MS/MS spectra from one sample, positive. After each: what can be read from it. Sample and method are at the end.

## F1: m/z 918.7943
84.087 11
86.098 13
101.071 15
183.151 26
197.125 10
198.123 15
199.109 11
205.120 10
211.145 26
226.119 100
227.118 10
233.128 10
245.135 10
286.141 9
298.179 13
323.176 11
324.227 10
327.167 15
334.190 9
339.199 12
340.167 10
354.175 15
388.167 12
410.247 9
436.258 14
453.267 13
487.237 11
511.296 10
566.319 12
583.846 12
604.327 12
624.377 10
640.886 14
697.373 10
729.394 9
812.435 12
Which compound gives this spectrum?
Low-mass fragments fit 101.071 C4H9N2O+. No confident formula. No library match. It comes off at 322 s.

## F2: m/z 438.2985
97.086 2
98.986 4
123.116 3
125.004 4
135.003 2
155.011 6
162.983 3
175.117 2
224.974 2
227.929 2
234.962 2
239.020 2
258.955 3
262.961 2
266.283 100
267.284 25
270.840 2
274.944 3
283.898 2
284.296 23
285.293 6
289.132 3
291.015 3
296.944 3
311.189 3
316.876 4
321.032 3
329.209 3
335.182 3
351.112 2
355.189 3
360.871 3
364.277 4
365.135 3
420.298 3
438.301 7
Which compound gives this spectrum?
Tentatively the lipid LPE O-16:1 (C21H44NO6P, [M+H]+). A better scan would help confirm this. Estimated probability 0.52. It comes off at 399 s.
Peak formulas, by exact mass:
155.011 = C3H8O5P+
266.283 = C18H36N+
284.296 = C18H38NO+
438.301 = C21H45NO6P+ (precursor)

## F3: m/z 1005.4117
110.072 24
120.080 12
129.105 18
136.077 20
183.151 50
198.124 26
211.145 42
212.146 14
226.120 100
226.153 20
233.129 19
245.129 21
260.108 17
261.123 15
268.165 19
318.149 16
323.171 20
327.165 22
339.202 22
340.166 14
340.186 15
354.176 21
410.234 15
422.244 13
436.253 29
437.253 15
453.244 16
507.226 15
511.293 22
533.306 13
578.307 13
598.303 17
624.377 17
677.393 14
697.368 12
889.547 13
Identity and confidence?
Low-mass fragments fit 136.077 C8H10NO+, 120.080 C8H10N+. Possible markers: 136.077 (tyrosine immonium). No confident formula. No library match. It comes off at 303 s.

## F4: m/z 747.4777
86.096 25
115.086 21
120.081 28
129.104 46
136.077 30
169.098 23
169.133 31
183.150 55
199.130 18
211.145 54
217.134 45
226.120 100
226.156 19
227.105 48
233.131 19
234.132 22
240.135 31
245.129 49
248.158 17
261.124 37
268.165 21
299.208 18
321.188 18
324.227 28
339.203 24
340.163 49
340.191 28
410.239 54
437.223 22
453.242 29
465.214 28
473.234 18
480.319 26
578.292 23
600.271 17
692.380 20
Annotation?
Low-mass fragments fit 120.081 C8H10N+, 115.086 C5H11N2O+, 86.096 C5H12N+. Possible markers: 120.081 (phenylalanine immonium), 86.096 (leucine or isoleucine immonium). No confident formula. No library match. It comes off at 282 s.

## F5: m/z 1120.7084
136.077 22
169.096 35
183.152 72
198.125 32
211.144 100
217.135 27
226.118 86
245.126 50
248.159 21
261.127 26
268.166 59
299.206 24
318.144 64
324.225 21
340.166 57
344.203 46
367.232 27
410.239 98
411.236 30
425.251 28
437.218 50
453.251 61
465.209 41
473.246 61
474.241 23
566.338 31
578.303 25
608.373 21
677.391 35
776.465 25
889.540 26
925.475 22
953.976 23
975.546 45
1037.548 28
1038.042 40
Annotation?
No confident formula. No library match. It comes off at 281 s.

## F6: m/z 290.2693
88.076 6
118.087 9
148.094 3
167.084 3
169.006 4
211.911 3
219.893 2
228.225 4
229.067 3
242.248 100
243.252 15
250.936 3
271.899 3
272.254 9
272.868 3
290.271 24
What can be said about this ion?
The ion is C16H36NO3+. A better scan would help confirm this. Estimated probability 0.92. It comes off at 324 s.
Structure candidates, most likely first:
16-hydroxypalmitic acid, O=C(O)CCCCCCCCCCCCCCCO as [M+NH4]+ (0.06)
N,N-bis(2-hydroxyethyl)dodecan-1-amine oxide, CCCCCCCCCCCC[N+]([O-])(CCO)CCO as [M+H]+ (0.04)
hydroxyhexadecanoate, CCCCCCCCCCCCCCC(O)C(=O)O as [M+NH4]+ (0.03)
none of these (0.87)
Peak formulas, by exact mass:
88.076 = C4H10NO+
118.087 = C5H12NO2+
242.248 = C15H32NO+ (loss of CH4O2)
290.271 = C16H36NO3+ (precursor)

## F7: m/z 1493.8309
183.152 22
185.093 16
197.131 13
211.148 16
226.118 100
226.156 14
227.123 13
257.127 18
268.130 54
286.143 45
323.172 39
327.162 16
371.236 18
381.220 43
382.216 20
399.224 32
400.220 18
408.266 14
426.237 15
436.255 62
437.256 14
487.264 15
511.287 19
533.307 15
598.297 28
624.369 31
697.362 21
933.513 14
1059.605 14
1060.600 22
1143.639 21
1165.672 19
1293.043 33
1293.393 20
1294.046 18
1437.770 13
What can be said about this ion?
Losses from the precursor: C4H8 to 1437.770. No confident formula. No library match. It comes off at 313 s.

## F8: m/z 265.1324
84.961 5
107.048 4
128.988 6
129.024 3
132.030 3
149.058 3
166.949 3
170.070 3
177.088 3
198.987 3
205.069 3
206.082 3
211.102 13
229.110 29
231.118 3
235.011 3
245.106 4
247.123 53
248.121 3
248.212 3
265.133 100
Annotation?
Best ion formula, uncertain: C17H17N2O+. A better scan would help confirm this. Estimated probability 0.74. It comes off at 366 s.
Peak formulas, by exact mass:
247.123 = C17H15N2+ (loss of H2O)
265.133 = C17H17N2O+ (precursor)

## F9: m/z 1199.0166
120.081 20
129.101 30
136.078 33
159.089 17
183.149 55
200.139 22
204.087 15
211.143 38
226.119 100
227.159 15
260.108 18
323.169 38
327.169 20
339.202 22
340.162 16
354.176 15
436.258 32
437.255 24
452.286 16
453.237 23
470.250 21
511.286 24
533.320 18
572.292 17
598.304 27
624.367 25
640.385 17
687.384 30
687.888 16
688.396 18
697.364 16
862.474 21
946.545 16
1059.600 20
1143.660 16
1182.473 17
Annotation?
Low-mass fragments fit 120.081 C8H10N+. Possible markers: 120.081 (phenylalanine immonium). No confident formula. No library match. It comes off at 302 s.

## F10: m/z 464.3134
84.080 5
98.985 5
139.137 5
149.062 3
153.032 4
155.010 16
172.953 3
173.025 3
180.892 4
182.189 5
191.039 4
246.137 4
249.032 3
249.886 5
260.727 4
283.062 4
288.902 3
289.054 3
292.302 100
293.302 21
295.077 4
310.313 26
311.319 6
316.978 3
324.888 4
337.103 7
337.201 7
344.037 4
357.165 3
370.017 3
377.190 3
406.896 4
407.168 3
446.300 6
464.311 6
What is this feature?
The ion is C23H47NO6P+. A better scan would help confirm this. It comes off at 410 s.

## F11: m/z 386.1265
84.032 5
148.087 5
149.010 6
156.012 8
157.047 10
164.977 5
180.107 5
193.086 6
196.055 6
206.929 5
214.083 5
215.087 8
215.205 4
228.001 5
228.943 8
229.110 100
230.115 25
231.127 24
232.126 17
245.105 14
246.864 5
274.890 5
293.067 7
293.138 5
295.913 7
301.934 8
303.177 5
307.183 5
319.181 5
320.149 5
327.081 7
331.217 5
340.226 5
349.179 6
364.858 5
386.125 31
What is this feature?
Likely formula C18H19N5O3S ([M+H]+, ion C18H20N5O3S+). A better scan would help confirm this. Estimated probability 0.73. It comes off at 322 s.
Structure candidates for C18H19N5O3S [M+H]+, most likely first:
COc1ccc(C)c(Nc2nccnc2NS(=O)(=O)c2cccc(N)c2)c1 (0.13)
Nc1ccc(S(=O)(=O)Nc2nc3ccccc3nc2N2CCOCC2)cc1 (0.06)
none of these (0.81)
Peak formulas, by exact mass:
148.087 = C8H10N3+
156.012 = C6H6NO2S+
193.086 = C11H13O3+
231.127 = C14H17NO2+•
245.105 = C14H15NO3+•
293.067 = C15H9N4O3+ (loss of C3H11NS)
320.149 = C18H18N5O+ (loss of H2O2S)
327.081 = C17H15N2O3S+ (loss of CH5N3)
386.125 = C18H20N5O3S+ (precursor)

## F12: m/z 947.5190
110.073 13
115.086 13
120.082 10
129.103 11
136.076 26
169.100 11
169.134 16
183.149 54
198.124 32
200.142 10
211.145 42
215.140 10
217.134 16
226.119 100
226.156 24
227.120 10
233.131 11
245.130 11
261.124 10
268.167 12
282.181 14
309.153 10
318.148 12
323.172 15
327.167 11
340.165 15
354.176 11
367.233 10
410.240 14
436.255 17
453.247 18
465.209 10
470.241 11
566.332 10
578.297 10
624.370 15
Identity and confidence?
Low-mass fragments fit 120.082 C8H10N+, 115.086 C5H11N2O+. No confident formula. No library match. It comes off at 303 s.

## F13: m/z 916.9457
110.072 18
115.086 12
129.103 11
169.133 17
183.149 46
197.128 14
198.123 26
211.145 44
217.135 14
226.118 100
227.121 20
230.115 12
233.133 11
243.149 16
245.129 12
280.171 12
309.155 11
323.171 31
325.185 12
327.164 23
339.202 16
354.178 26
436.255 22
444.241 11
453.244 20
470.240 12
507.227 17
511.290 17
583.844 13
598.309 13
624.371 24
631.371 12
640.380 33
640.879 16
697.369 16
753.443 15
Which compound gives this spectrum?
Low-mass fragments fit 129.103 C6H13N2O+, 115.086 C5H11N2O+. No confident formula. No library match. It comes off at 308 s.

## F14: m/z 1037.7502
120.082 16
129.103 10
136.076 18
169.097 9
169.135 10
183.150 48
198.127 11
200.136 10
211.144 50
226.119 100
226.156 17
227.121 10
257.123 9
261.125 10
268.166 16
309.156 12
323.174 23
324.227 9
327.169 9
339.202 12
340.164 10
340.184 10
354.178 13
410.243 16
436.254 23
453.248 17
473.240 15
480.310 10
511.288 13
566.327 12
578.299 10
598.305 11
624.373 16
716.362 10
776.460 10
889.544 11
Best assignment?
Low-mass fragments fit 136.076 C8H10NO+, 129.103 C6H13N2O+, 120.082 C8H10N+. Possible markers: 136.076 (tyrosine immonium), 120.082 (phenylalanine immonium). No confident formula. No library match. It comes off at 300 s.

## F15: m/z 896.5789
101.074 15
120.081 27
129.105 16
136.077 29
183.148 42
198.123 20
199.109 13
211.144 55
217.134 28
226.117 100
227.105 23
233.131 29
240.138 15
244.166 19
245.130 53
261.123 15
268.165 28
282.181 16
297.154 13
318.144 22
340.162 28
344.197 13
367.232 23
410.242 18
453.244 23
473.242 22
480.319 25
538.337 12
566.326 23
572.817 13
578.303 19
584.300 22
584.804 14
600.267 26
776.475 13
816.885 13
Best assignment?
Low-mass fragments fit 136.077 C8H10NO+, 120.081 C8H10N+. Possible markers: 136.077 (tyrosine immonium), 120.081 (phenylalanine immonium). No confident formula. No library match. It comes off at 290 s.

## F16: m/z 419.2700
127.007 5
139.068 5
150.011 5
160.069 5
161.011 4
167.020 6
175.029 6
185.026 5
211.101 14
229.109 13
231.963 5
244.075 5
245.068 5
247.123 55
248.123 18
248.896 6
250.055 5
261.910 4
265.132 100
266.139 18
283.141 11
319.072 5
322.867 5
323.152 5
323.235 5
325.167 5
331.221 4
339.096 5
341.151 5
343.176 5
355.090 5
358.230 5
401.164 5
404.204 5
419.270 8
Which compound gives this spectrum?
Candidate ion formulas, none certain: C27H35N2O2+ (score 0.22, explains 44%). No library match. It comes off at 368 s.

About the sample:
Source: Homo sapiens
MS platform: maXis
Sample metadata: method: positive ESI, C18 RP-UPLC, maXis Impact, 10 uL injection; extract: methanol-water (4:1); clinical group: healthy; material: breast milk
Accession: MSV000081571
